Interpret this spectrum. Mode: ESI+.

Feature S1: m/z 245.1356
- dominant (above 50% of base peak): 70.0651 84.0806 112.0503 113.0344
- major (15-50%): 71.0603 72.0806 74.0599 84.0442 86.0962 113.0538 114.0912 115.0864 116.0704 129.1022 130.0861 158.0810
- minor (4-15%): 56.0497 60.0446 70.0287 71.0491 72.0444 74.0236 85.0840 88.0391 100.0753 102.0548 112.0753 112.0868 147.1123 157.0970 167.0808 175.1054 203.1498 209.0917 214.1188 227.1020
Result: Low-mass fragments fit 129.1022 C6H13N2O+, 115.0864 C5H11N2O+, 114.0912 C6H12NO+, 112.0868 C5H10N3+, 112.0753 C6H10NO+, 112.0503 C4H6N3O+, 100.0753 C5H10NO+, 86.0962 C5H12N+, 84.0806 C5H10N+, 84.0442 C4H6NO+, 74.0599 C3H8NO+, 72.0806 C4H10N+, 72.0444 C3H6NO+, 71.0603 C3H7N2+, 70.0651 C4H8N+, 70.0287 C3H4NO+, 60.0446 C2H6NO+, 56.0497 C3H6N+. Commonly read as 86.0962 (leucine or isoleucine immonium), 84.0806 (lysine or pipecolate immonium), 84.0442 (glutamate or glutamine fragment), though other structures fit. Elutes at 63 s.

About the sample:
Organism: Mus musculus
MS platform: Q Exactive
Study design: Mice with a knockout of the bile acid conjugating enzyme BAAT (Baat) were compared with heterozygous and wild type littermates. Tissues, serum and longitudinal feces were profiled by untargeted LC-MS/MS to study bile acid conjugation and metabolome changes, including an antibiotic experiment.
Genotype: wild type
Material: feces
Extract: 70% methanol
Dataset: BAAT knockout mouse metabolome
Accession: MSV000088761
